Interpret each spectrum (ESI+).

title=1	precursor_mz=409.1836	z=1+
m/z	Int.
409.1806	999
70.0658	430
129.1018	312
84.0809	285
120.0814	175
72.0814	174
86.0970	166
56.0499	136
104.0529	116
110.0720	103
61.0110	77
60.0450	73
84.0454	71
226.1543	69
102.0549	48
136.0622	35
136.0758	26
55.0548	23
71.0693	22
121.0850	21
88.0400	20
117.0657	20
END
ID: Low-mass fragments fit 136.0622 C5H6N5+, 120.0814 C8H10N+, 110.0720 C5H8N3+, 102.0549 C4H8NO2+, 86.0970 C5H12N+, 84.0809 C5H10N+, 72.0814 C4H10N+, 70.0658 C4H8N+, 60.0450 C2H6NO+, 56.0499 C3H6N+, 55.0548 C4H7+. Often a marker: 120.0814 (phenylalanine immonium), 110.0720 (histidine immonium), 84.0809 (lysine or pipecolate immonium); isomers are possible.

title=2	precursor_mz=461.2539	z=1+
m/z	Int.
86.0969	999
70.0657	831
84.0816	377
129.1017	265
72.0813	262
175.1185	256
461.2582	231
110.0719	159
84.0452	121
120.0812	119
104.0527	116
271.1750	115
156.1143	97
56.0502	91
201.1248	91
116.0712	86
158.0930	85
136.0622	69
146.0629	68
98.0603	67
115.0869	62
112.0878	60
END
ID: Likely formula C19H36N6O5S ([M+H]+, ion C19H37N6O5S+).
Fragment ions: 56.0502 = C3H6N+; 70.0657 = C4H8N+; 72.0813 = C4H10N+; 84.0452 = C4H6NO+; 84.0816 = C5H10N+; 86.0969 = C5H12N+; 98.0603 = C5H8NO+; 104.0527 = C4H10NS+; 110.0719 = C5H8N3+; 112.0878 = C5H10N3+; 115.0869 = C5H11N2O+; 116.0712 = C5H10NO2+; 120.0812 = C8H10N+; 136.0622 = C5H6N5+; 156.1143 = C7H14N3O+; 158.0930 = C6H12N3O2+; 201.1248 = C9H17N2O3+; 461.2582 = precursor

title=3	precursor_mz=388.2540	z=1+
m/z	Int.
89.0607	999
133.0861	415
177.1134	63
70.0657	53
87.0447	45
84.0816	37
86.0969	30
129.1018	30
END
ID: [M+NH4]+ of C16H34O9, probably Octaethylene glycol, OCCOCCOCCOCCOCCOCCOCCOCCO. Likely class: Organooxygen compounds.
Fragment ions: 87.0447 = C4H7O2+; 89.0607 = C4H9O2+ (piece *CCOCCO); 133.0861 = C6H13O3+ (piece *CCOCCOCCO); 177.1134 = C8H17O4+ (piece *CCOCCOCCOCCO)
Ranked candidates for C16H34O9 [M+NH4]+: 90% Octaethylene glycol, OCCOCCOCCOCCOCCOCCOCCOCCO; 10% not listed

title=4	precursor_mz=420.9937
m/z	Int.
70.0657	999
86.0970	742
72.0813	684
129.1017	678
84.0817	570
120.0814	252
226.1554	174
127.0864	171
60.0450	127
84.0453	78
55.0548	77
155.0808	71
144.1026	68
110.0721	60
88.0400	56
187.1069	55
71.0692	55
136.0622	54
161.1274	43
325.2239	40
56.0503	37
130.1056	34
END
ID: Low-mass fragments fit 144.1026 C7H14NO2+, 136.0622 C5H6N5+, 120.0814 C8H10N+, 110.0721 C5H8N3+, 88.0400 C3H6NO2+, 86.0970 C5H12N+, 84.0817 C5H10N+, 84.0453 C4H6NO+, 72.0813 C4H10N+, 70.0657 C4H8N+, 60.0450 C2H6NO+, 55.0548 C4H7+. Often a marker: 120.0814 (phenylalanine immonium), 86.0970 (leucine or isoleucine immonium), 84.0817 (lysine or pipecolate immonium); isomers are possible.

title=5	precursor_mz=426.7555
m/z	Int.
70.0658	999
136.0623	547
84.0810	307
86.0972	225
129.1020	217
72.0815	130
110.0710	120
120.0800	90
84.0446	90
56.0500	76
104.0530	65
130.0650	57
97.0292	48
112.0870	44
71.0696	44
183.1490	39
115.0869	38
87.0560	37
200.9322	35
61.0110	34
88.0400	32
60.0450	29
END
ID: Low-mass fragments fit 136.0623 C5H6N5+, 86.0972 C5H12N+, 84.0810 C5H10N+, 84.0446 C4H6NO+, 72.0815 C4H10N+, 70.0658 C4H8N+, 56.0500 C3H6N+. Often a marker: 136.0623 (protonated adenine), 86.0972 (leucine or isoleucine immonium), 84.0810 (lysine or pipecolate immonium); isomers are possible.

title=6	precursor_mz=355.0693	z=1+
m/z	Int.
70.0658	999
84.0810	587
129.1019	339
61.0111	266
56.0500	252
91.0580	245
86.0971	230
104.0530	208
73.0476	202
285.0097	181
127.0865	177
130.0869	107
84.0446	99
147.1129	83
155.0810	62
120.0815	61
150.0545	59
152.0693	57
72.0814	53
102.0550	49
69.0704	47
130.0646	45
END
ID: Likely metal adduct ion.

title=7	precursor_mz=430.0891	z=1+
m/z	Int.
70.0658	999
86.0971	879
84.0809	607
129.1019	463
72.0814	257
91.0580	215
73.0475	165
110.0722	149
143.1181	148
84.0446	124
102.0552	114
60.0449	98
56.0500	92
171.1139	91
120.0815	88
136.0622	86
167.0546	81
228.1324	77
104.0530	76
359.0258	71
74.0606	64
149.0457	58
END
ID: Low-mass fragments fit 171.1139 C8H15N2O2+, 143.1181 C7H15N2O+, 136.0622 C5H6N5+, 120.0815 C8H10N+, 102.0552 C4H8NO2+, 86.0971 C5H12N+, 84.0809 C5H10N+, 84.0446 C4H6NO+, 74.0606 C3H8NO+, 72.0814 C4H10N+, 70.0658 C4H8N+, 60.0449 C2H6NO+, 56.0500 C3H6N+. Often a marker: 86.0971 (leucine or isoleucine immonium), 84.0809 (lysine or pipecolate immonium), 70.0658 (proline immonium); isomers are possible.

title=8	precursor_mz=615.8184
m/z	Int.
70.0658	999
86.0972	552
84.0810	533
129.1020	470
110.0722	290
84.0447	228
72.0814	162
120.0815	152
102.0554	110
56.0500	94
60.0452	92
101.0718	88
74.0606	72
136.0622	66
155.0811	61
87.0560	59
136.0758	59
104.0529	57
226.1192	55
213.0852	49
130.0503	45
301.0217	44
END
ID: Low-mass fragments fit 136.0758 C8H10NO+, 136.0622 C5H6N5+, 120.0815 C8H10N+, 102.0554 C4H8NO2+, 101.0718 C4H9N2O+, 87.0560 C3H7N2O+, 86.0972 C5H12N+, 84.0810 C5H10N+, 84.0447 C4H6NO+, 74.0606 C3H8NO+, 72.0814 C4H10N+, 70.0658 C4H8N+, 60.0452 C2H6NO+, 56.0500 C3H6N+. Often a marker: 120.0815 (phenylalanine immonium), 86.0972 (leucine or isoleucine immonium), 84.0810 (lysine or pipecolate immonium); isomers are possible.

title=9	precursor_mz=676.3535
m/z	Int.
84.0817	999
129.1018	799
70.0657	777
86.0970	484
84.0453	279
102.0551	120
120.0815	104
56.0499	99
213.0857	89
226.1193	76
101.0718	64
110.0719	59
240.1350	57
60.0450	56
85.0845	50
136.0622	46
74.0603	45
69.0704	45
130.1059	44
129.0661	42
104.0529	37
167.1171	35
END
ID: Low-mass fragments fit 120.0815 C8H10N+, 110.0719 C5H8N3+, 102.0551 C4H8NO2+, 101.0718 C4H9N2O+, 86.0970 C5H12N+, 84.0817 C5H10N+, 84.0453 C4H6NO+, 70.0657 C4H8N+, 60.0450 C2H6NO+, 56.0499 C3H6N+. Often a marker: 86.0970 (leucine or isoleucine immonium), 84.0817 (lysine or pipecolate immonium), 84.0453 (glutamate or glutamine fragment); isomers are possible.

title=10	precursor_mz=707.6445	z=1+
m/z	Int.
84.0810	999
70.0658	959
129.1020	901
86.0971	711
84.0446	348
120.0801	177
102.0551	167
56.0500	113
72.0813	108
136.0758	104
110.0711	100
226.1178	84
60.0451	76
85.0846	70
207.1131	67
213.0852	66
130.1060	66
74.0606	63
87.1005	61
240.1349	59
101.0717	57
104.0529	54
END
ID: Low-mass fragments fit 102.0551 C4H8NO2+, 101.0717 C4H9N2O+, 86.0971 C5H12N+, 84.0810 C5H10N+, 84.0446 C4H6NO+, 74.0606 C3H8NO+, 72.0813 C4H10N+, 70.0658 C4H8N+, 60.0451 C2H6NO+, 56.0500 C3H6N+. Often a marker: 86.0971 (leucine or isoleucine immonium), 84.0810 (lysine or pipecolate immonium), 84.0446 (glutamate or glutamine fragment); isomers are possible.

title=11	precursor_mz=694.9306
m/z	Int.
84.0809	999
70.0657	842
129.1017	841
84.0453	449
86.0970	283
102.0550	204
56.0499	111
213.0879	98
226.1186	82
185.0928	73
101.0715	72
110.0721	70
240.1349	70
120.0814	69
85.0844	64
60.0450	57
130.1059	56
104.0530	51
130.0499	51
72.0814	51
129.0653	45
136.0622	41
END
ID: Low-mass fragments fit 130.0499 C5H8NO3+, 120.0814 C8H10N+, 110.0721 C5H8N3+, 102.0550 C4H8NO2+, 101.0715 C4H9N2O+, 86.0970 C5H12N+, 84.0809 C5H10N+, 84.0453 C4H6NO+, 72.0814 C4H10N+, 70.0657 C4H8N+, 60.0450 C2H6NO+, 56.0499 C3H6N+. Often a marker: 86.0970 (leucine or isoleucine immonium), 84.0809 (lysine or pipecolate immonium), 84.0453 (glutamate or glutamine fragment); isomers are possible.

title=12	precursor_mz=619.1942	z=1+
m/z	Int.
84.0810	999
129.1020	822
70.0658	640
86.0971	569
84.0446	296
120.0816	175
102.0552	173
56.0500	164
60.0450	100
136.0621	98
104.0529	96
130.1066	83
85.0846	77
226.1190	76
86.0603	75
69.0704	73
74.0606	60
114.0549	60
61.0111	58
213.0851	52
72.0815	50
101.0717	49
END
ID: Low-mass fragments fit 136.0621 C5H6N5+, 120.0816 C8H10N+, 114.0549 C5H8NO2+, 102.0552 C4H8NO2+, 86.0971 C5H12N+, 86.0603 C4H8NO+, 84.0810 C5H10N+, 84.0446 C4H6NO+, 74.0606 C3H8NO+, 72.0815 C4H10N+, 70.0658 C4H8N+, 69.0704 C5H9+, 60.0450 C2H6NO+, 56.0500 C3H6N+. Often a marker: 120.0816 (phenylalanine immonium), 86.0971 (leucine or isoleucine immonium), 84.0810 (lysine or pipecolate immonium); isomers are possible.

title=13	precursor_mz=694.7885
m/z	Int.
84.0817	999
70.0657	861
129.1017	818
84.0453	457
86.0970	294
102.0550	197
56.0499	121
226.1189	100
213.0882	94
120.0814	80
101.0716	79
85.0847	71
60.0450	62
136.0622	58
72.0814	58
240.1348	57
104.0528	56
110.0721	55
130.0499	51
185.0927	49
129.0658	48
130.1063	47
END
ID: Low-mass fragments fit 136.0622 C5H6N5+, 130.0499 C5H8NO3+, 120.0814 C8H10N+, 110.0721 C5H8N3+, 102.0550 C4H8NO2+, 101.0716 C4H9N2O+, 86.0970 C5H12N+, 84.0817 C5H10N+, 84.0453 C4H6NO+, 72.0814 C4H10N+, 70.0657 C4H8N+, 60.0450 C2H6NO+, 56.0499 C3H6N+. Often a marker: 86.0970 (leucine or isoleucine immonium), 84.0817 (lysine or pipecolate immonium), 84.0453 (glutamate or glutamine fragment); isomers are possible.

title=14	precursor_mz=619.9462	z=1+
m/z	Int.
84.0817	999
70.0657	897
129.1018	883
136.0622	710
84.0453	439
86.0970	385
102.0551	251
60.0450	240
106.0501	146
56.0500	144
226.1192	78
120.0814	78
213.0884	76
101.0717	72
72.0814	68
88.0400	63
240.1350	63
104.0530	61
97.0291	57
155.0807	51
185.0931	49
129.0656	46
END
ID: Low-mass fragments fit 136.0622 C5H6N5+, 120.0814 C8H10N+, 106.0501 C3H8NO3+, 102.0551 C4H8NO2+, 101.0717 C4H9N2O+, 97.0291 C5H5O2+, 88.0400 C3H6NO2+, 86.0970 C5H12N+, 84.0817 C5H10N+, 84.0453 C4H6NO+, 72.0814 C4H10N+, 70.0657 C4H8N+, 60.0450 C2H6NO+, 56.0500 C3H6N+. Often a marker: 136.0622 (protonated adenine), 86.0970 (leucine or isoleucine immonium), 84.0817 (lysine or pipecolate immonium); isomers are possible.

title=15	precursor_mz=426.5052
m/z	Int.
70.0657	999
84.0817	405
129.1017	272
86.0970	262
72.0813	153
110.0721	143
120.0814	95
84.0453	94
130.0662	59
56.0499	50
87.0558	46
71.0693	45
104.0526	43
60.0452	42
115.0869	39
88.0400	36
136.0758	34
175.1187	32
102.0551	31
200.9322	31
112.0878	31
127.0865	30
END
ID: Low-mass fragments fit 130.0662 C9H8N+, 120.0814 C8H10N+, 110.0721 C5H8N3+, 86.0970 C5H12N+, 84.0817 C5H10N+, 84.0453 C4H6NO+, 72.0813 C4H10N+, 70.0657 C4H8N+, 56.0499 C3H6N+. Often a marker: 86.0970 (leucine or isoleucine immonium), 84.0817 (lysine or pipecolate immonium), 70.0657 (proline immonium); isomers are possible.

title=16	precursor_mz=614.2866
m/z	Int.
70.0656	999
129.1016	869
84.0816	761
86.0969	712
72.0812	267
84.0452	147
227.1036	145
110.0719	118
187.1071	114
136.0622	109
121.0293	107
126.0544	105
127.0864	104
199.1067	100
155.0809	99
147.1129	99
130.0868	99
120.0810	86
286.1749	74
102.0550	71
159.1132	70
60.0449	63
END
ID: Low-mass fragments fit 159.1132 C7H15N2O2+, 147.1129 C6H15N2O2+, 136.0622 C5H6N5+, 130.0868 C6H12NO2+, 120.0810 C8H10N+, 110.0719 C5H8N3+, 102.0550 C4H8NO2+, 86.0969 C5H12N+, 84.0816 C5H10N+, 84.0452 C4H6NO+, 72.0812 C4H10N+, 70.0656 C4H8N+, 60.0449 C2H6NO+. Often a marker: 86.0969 (leucine or isoleucine immonium), 84.0816 (lysine or pipecolate immonium), 70.0656 (proline immonium); isomers are possible. Ranked ion formulas (unconfirmed): C23H44N5O14+ (score 0.09, explains 93%).

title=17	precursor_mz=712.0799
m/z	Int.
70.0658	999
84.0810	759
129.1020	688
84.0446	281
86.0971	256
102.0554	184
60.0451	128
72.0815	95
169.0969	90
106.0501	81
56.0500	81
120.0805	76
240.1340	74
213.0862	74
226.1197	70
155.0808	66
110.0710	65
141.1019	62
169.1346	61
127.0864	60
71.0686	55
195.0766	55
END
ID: Low-mass fragments fit 169.1346 C9H17N2O+, 106.0501 C3H8NO3+, 102.0554 C4H8NO2+, 86.0971 C5H12N+, 84.0810 C5H10N+, 84.0446 C4H6NO+, 72.0815 C4H10N+, 70.0658 C4H8N+, 60.0451 C2H6NO+, 56.0500 C3H6N+. Often a marker: 86.0971 (leucine or isoleucine immonium), 84.0810 (lysine or pipecolate immonium), 84.0446 (glutamate or glutamine fragment); isomers are possible.

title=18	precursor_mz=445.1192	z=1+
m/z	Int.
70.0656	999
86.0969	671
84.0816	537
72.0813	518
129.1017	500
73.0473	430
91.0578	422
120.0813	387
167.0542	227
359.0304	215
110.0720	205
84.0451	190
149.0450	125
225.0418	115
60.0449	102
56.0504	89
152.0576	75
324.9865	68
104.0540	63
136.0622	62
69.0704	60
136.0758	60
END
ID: Low-mass fragments fit 149.0450 C5H9O5+, 136.0622 C5H6N5+, 120.0813 C8H10N+, 110.0720 C5H8N3+, 86.0969 C5H12N+, 84.0816 C5H10N+, 84.0451 C4H6NO+, 72.0813 C4H10N+, 70.0656 C4H8N+, 69.0704 C5H9+, 60.0449 C2H6NO+. Often a marker: 120.0813 (phenylalanine immonium), 110.0720 (histidine immonium), 86.0969 (leucine or isoleucine immonium); isomers are possible.

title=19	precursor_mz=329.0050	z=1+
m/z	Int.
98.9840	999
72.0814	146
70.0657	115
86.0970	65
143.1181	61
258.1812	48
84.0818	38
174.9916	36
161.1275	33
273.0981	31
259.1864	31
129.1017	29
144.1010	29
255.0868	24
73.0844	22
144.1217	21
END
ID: Low-mass fragments fit 86.0970 C5H12N+, 72.0814 C4H10N+, 70.0657 C4H8N+.

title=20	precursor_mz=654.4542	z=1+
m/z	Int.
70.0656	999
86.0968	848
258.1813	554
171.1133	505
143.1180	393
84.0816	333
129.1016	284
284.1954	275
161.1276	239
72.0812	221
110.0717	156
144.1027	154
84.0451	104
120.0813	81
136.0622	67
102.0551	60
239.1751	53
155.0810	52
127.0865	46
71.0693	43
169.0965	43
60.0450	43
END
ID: Low-mass fragments fit 171.1133 C8H15N2O2+, 144.1027 C7H14NO2+, 136.0622 C5H6N5+, 120.0813 C8H10N+, 110.0717 C5H8N3+, 102.0551 C4H8NO2+, 86.0968 C5H12N+, 84.0816 C5H10N+, 84.0451 C4H6NO+, 72.0812 C4H10N+, 70.0656 C4H8N+. Often a marker: 110.0717 (histidine immonium), 86.0968 (leucine or isoleucine immonium), 84.0816 (lysine or pipecolate immonium); isomers are possible.

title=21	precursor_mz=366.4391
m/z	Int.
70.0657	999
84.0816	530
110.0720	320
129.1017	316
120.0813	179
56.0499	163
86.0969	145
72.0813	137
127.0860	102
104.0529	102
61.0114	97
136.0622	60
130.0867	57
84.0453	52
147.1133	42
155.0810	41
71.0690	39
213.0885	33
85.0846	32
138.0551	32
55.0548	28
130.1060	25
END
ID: Low-mass fragments fit 136.0622 C5H6N5+, 130.0867 C6H12NO2+, 120.0813 C8H10N+, 110.0720 C5H8N3+, 86.0969 C5H12N+, 84.0816 C5H10N+, 84.0453 C4H6NO+, 72.0813 C4H10N+, 70.0657 C4H8N+, 56.0499 C3H6N+. Often a marker: 120.0813 (phenylalanine immonium), 110.0720 (histidine immonium), 84.0816 (lysine or pipecolate immonium); isomers are possible.

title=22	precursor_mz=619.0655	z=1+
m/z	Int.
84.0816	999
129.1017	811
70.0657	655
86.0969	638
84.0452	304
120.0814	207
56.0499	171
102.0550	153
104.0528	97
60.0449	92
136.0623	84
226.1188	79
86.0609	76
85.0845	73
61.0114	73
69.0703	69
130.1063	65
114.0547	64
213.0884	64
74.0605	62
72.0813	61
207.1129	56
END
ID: Low-mass fragments fit 136.0623 C5H6N5+, 120.0814 C8H10N+, 102.0550 C4H8NO2+, 86.0969 C5H12N+, 86.0609 C4H8NO+, 84.0816 C5H10N+, 84.0452 C4H6NO+, 74.0605 C3H8NO+, 72.0813 C4H10N+, 70.0657 C4H8N+, 69.0703 C5H9+, 60.0449 C2H6NO+, 56.0499 C3H6N+. Often a marker: 120.0814 (phenylalanine immonium), 86.0969 (leucine or isoleucine immonium), 84.0816 (lysine or pipecolate immonium); isomers are possible.

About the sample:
Organism listed for the study: Rattus norvegicus
MS platform: Thermo Q Exactive HF-X Orbitrap
Method: positive ion mode, reversed phase HSS T3
Sample: material: Rat H9C2 cell line; chromatography: Reversed phase; ACQUITY UPLC HSS T3 (100 x 2.1mm,1.8um)
Title: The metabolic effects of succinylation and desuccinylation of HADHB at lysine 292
